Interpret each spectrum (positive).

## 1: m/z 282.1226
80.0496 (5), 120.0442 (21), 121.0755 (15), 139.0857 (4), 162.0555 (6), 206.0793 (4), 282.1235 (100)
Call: Tentative composition C16H16N3O2+. This ion alone may not settle the call. (p = 0.60). Retention time: 7.6 min.
Peak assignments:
80.0496 = C5H6N+
120.0442 = C7H6NO+ (C9H10N2O lost)
121.0755 = C7H9N2+ (C9H7NO2 lost)
139.0857 = C7H11N2O+ (C9H5NO lost)
282.1235 = C16H16N3O2+ precursor

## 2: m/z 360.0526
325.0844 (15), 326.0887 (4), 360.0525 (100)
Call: Likely formula C20H10ClN3O2 ([M+H]+, ion C20H11ClN3O2+). (p = 0.73). Retention time: 7.7 min.
Peak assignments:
325.0844 = C20H11N3O2+•
360.0525 = C20H11ClN3O2+ precursor
Possible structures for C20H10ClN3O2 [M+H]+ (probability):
O=C1NC(=O)c2c1c1c3ccccc3[nH]c1c1[nH]c3cc(Cl)ccc3c21 (7%)
O=C1NC(=O)c2c1c1c3ccccc3[nH]c1c1[nH]c3c(Cl)cccc3c21 (7%)
Tjipanazole M, O=C1NC(=O)c2c1c1c3ccccc3[nH]c1c1[nH]c3ccc(Cl)cc3c21 (3%)
not listed (83%)

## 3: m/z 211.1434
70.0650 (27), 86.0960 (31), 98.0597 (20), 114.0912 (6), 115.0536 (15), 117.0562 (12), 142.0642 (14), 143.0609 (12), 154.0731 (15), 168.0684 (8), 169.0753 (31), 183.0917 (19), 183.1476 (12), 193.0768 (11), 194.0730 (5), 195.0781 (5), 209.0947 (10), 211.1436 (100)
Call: Ion formula C11H19N2O2+; adduct and structure open. Likely class: Carboxylic acids and derivatives. (p = 0.99). Retention time: 7.5 min.
Peak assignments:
70.0650 = C4H8N+ (C7H11NO2 lost)
86.0960 = C5H12N+ (C6H7NO2 lost)
98.0597 = C5H8NO+ (C6H11NO lost)
114.0912 = C6H12NO+ (C5H7NO lost)
115.0536 = C9H7+ (C2H12N2O2 lost)
117.0562 = C8H7N+•
154.0731 = C7H10N2O2+•
183.1476 = C10H19N2O+ (CO lost)
211.1436 = C11H19N2O2+ precursor

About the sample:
Organism or sample type: Burkholderia
Mass spectrometer: impact
Medium: LB
Extract: ethyl acetate
Time: 48 h
Dataset: Burkholderia trimethoprim LB
Repository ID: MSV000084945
